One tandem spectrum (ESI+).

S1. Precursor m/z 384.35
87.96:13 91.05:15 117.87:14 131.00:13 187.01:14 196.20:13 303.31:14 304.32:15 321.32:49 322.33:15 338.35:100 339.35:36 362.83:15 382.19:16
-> Best ion formula, uncertain: C23H46NO3+. Observed at 524 s.

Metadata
Source given for the study: Homo sapiens
Acquired on: maXis
Project: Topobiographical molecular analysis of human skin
